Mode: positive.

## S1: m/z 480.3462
83.0788 | 0.020; 89.0560 | 0.018; 137.1004 | 0.018; 155.0148 | 0.019; 159.0858 | 0.021; 177.1115 | 0.028; 183.0417 | 0.023 <C5H12O5P+>; 184.0751 | 0.020; 239.1987 | 0.022 <C15H27O2+>; 283.1755 | 0.179; 308.3311 | 0.540 <C21H42N+>; 308.8009 | 0.019; 309.3327 | 0.089; 310.3333 | 0.030; 326.3411 | 0.072 <C21H44NO+>; 339.2884 | 0.040 <C21H39O3+>; 339.3264 | 0.024 <C22H43O2+>; 341.3073 | 0.038; 349.2259 | 0.030; 406.3116 | 0.048; 407.3046 | 0.022; 411.2156 | 0.021; 439.3181 | 0.077 <C22H48O6P+>; 441.3300 | 0.018; 447.2893 | 0.017; 447.3450 | 0.017; 462.3290 | 0.032 <C24H49NO5P+>; 463.3432 | 0.032; 465.3799 | 0.025; 477.3145 | 0.034; 477.8503 | 0.017; 480.3462 | 1.000 <C24H51NO6P+ precursor>
Annotation: Likely formula C24H50NO6P ([M+H]+, ion C24H51NO6P+). Elutes at 9.1 min.
Ranked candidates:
  CCCCCCCCCCCCCCC=CC(C[N+](C)(C)C)OP(=O)(O)OCC(O)CO as [M+H]+ (0.05)
  CCCCCCCCC=CCCCCCCCCCNCCOP(=O)(O)OCC(O)CO as [M+H]+ (in silico) (0.05)
  not listed (0.90)

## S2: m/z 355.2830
81.0678 | 0.158; 82.0694 | 0.039; 83.0816 | 0.094; 95.0821 | 0.163; 105.0672 | 0.077; 109.0984 | 0.080; 112.0848 | 0.039; 121.0991 | 0.137; 123.1155 | 0.270 <C9H15+>; 133.1007 | 0.109 <C10H13+>; 134.0976 | 0.048; 135.1137 | 0.115; 137.1284 | 0.076; 139.1098 | 0.045; 147.1167 | 0.177 <C11H15+>; 149.1297 | 0.080; 151.1470 | 0.067 <C11H19+>; 159.1006 | 0.040 <C8H15O3+>; 161.1300 | 0.115; 163.1521 | 0.049; 165.1617 | 0.064; 170.7998 | 0.040; 181.1534 | 0.050; 196.1185 | 0.040; 245.2262 | 0.765 <C18H29+>; 246.2311 | 0.101; 263.2354 | 1.000 <C18H31O+>; 264.2394 | 0.180; 293.2078 | 0.052 <C18H29O3+>; 317.1992 | 0.048; 337.2215 | 0.071; 337.2769 | 0.490; 338.2775 | 0.117; 339.2865 | 0.056; 341.2765 | 0.046; 355.2862 | 0.165 <C21H39O4+ precursor>
Annotation: Likely the lipid MG 18:2 (C21H38O4, [M+H]+). A better scan would help confirm this. Elutes at 9.0 min.

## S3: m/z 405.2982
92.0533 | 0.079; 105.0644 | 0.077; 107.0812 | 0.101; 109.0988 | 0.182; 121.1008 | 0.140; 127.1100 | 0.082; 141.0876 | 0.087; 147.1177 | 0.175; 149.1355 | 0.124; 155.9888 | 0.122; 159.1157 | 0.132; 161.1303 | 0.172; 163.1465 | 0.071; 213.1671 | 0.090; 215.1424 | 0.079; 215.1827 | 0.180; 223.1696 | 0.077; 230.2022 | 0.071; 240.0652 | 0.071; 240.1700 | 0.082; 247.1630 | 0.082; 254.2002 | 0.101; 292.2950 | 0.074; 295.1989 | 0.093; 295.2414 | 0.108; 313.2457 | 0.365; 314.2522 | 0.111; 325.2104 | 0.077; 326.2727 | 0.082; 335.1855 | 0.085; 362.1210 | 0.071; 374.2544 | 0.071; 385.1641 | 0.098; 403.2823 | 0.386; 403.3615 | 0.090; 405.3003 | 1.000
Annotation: Best ion formula, uncertain: C25H41O4+. Elutes at 9.3 min.

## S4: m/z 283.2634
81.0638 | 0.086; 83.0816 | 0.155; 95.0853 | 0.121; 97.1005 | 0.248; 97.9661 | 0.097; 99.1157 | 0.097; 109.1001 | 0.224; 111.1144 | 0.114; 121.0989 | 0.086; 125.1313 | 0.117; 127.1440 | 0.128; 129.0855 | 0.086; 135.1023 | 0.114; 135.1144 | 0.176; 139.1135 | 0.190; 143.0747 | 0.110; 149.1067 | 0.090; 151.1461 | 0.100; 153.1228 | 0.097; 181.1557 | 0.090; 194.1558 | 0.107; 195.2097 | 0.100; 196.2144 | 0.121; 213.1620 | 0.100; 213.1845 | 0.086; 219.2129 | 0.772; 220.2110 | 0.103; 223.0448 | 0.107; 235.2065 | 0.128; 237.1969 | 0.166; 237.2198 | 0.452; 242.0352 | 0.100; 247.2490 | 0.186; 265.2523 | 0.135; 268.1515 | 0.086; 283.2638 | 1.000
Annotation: The ion is C18H35O2+. Elutes at 9.4 min.

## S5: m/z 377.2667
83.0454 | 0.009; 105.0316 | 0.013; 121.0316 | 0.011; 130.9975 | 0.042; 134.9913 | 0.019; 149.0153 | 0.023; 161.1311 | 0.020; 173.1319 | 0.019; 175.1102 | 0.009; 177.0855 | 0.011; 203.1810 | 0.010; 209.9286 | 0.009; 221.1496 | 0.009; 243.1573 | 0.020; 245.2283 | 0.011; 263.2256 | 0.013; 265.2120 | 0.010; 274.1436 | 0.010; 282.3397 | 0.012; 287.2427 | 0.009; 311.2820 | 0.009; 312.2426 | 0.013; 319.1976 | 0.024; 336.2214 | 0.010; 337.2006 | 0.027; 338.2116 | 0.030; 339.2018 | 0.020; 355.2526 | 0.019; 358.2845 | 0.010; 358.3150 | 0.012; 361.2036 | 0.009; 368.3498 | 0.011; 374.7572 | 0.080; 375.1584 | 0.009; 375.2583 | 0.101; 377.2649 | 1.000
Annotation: Best ion formula, uncertain: C23H37O4+. A better scan would help confirm this. Elutes at 9.0 min.

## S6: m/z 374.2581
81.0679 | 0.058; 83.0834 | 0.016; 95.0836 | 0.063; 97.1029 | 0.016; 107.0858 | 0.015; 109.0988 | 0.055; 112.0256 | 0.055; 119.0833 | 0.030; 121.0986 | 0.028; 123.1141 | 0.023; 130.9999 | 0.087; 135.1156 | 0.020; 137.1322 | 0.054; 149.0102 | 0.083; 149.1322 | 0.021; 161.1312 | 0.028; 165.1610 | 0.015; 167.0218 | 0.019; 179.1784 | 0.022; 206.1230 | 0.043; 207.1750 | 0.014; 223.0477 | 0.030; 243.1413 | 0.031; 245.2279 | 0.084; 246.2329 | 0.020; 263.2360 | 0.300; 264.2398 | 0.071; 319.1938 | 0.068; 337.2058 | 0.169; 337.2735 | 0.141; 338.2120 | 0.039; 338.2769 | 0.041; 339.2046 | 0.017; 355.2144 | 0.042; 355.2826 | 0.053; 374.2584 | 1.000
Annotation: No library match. No confident formula. Fragments with one fitting formula: 161.1312 C12H17+, 149.1322 C11H17+, 137.1322 C10H17+, 135.1156 C10H15+. Elutes at 9.1 min.

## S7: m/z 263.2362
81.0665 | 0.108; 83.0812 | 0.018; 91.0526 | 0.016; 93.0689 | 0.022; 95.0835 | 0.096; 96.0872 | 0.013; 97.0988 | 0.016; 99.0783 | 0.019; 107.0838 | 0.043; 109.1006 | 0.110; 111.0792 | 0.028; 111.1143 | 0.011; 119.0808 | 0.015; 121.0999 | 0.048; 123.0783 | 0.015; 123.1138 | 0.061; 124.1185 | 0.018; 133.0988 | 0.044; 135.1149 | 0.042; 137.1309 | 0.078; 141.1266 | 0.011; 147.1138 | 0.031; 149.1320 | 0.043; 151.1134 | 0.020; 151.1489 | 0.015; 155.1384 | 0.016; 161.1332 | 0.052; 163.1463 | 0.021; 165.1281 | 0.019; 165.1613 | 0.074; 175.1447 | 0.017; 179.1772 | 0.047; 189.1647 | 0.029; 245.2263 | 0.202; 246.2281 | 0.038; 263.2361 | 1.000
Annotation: The ion is C18H31O+. A better scan would help confirm this. Elutes at 9.2 min.

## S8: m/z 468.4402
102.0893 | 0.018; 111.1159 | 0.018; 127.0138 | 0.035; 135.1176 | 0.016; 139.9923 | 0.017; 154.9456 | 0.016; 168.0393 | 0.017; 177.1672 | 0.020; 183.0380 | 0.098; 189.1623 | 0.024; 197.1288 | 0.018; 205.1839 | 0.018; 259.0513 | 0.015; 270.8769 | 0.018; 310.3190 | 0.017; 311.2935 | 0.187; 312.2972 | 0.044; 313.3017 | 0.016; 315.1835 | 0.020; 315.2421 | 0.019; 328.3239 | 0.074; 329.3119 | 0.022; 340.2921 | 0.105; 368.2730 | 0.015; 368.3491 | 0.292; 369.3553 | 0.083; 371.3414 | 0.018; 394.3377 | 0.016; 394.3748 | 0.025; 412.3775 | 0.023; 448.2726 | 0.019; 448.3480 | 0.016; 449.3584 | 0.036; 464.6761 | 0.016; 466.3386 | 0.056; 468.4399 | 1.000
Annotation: The ion is C29H58NO3+. Elutes at 9.4 min.

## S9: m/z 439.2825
85.0982 | 0.045; 98.9810 | 0.110; 119.0833 | 0.045; 127.0103 | 0.054; 132.1061 | 0.032; 137.1298 | 0.033; 148.9796 | 0.033; 151.1506 | 0.037; 155.0130 | 0.183; 177.1245 | 0.042; 183.0419 | 0.766; 201.0512 | 0.094 <C5H14O6P+>; 214.9706 | 0.032; 219.1877 | 0.030; 221.2280 | 0.032; 231.1751 | 0.045; 246.1609 | 0.033; 266.2858 | 0.032; 311.3165 | 0.039; 313.2727 | 1.000 <C19H37O3+>; 314.2761 | 0.111; 315.2773 | 0.056; 319.1965 | 0.068; 320.1981 | 0.045; 337.2065 | 0.242; 341.1795 | 0.032; 353.1252 | 0.031; 385.3078 | 0.039; 393.2280 | 0.187; 403.3155 | 0.033; 421.2694 | 0.293 <C21H42O6P+>; 422.2756 | 0.047; 437.2953 | 0.030
Annotation: [M+H]+ of C21H43O7P; a weak lead is CCCCCCCCCCCCCCCC(=O)OCC(O)COP(=O)(O)OCC or something close to it. Class: Glycerophospholipids. Elutes at 9.0 min.
Ranked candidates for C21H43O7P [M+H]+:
  CCCCCCCCCCCCCCCC(=O)OCC(O)COP(=O)(O)OCC (0.57)
  CCCCCCCCCCCCCCCC(=O)OCC(O)COP(=O)(OC)OC (0.09)
  not listed (0.34)

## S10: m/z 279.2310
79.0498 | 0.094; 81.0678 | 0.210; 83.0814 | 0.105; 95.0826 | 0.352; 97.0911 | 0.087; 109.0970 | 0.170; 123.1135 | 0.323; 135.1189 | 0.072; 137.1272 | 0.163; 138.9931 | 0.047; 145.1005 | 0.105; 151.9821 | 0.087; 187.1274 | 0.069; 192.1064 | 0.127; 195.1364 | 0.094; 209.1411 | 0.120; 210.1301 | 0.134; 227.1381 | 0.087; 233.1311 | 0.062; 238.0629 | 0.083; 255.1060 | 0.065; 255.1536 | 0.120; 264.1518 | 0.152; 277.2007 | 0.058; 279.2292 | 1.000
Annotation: The ion is C18H31O2+. Much of the strong signal is not assigned to this ion. Elutes at 9.3 min.

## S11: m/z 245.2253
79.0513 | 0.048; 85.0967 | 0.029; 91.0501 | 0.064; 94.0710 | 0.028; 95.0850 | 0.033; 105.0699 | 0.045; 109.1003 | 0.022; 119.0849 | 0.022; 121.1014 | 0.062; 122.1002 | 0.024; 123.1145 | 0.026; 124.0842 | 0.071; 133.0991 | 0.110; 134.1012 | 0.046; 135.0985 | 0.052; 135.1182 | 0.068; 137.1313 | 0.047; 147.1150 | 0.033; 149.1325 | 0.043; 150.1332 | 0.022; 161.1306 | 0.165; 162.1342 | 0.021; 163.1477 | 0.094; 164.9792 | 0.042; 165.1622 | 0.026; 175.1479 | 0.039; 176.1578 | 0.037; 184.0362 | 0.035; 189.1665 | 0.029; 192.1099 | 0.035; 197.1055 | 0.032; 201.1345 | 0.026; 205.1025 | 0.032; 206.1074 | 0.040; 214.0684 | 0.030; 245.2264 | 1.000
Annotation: Best ion formula, uncertain: C18H29+. Possibly formed in the source. Elutes at 9.1 min.

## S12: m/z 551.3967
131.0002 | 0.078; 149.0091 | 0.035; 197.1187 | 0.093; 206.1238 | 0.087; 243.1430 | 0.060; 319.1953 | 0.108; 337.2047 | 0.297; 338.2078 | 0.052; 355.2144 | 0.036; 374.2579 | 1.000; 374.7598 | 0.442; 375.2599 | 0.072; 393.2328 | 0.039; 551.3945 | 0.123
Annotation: Best ion formula, uncertain: C31H56N2O4P+. Another ion of the same compound would help confirm this. Elutes at 9.1 min.

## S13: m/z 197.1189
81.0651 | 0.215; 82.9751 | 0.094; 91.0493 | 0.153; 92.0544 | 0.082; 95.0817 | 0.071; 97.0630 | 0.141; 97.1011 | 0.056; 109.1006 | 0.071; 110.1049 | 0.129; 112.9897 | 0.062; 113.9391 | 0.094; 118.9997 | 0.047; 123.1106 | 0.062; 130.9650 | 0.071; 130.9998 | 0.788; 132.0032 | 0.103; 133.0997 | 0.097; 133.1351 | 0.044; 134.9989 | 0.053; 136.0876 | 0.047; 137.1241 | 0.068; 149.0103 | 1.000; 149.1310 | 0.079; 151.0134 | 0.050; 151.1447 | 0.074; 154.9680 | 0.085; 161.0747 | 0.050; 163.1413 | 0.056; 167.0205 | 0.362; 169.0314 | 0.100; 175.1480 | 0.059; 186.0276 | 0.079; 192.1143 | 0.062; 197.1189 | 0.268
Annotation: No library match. No confident formula. Fragments with one fitting formula: 97.1011 C7H13+. Elutes at 9.1 min.

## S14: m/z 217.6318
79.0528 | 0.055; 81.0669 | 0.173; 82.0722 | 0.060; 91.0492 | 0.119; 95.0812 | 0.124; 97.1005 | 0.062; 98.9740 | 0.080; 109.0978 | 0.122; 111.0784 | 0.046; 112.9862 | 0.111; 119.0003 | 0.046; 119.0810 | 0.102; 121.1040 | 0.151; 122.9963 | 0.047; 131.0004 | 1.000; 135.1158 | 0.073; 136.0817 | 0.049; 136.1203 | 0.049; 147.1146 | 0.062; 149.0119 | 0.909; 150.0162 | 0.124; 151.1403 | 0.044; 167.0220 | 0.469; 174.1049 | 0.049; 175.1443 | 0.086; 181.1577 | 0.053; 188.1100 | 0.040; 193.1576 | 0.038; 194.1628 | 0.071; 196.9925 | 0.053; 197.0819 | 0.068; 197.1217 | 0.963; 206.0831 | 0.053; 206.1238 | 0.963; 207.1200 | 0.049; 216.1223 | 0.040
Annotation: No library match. No confident formula. Elutes at 9.2 min.

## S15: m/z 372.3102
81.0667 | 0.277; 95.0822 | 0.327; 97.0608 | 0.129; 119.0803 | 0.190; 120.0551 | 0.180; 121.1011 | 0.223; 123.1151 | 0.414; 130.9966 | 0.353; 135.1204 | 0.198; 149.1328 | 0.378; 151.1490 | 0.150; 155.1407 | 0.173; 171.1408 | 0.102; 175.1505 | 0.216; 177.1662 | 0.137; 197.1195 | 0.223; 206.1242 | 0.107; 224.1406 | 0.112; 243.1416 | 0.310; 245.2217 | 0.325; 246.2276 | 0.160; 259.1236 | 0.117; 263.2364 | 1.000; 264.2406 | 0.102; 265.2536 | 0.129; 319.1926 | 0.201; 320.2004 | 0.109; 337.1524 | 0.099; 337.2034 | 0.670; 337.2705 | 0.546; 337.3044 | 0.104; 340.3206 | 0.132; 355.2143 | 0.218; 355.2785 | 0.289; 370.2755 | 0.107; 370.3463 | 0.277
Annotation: Tentatively the lipid MG 18:2 (C21H38O4, [M+NH4]+). Much of the strong signal is not assigned to this ion. Elutes at 9.3 min.

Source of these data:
Sample origin: Mus musculus
Acquired on: maXis
Preparation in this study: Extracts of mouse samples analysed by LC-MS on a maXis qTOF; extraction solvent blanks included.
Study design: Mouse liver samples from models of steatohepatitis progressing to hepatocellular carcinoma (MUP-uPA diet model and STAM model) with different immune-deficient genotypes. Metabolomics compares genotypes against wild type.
Run details: genotype: Iga knockout; model: MUP-uPA
Title: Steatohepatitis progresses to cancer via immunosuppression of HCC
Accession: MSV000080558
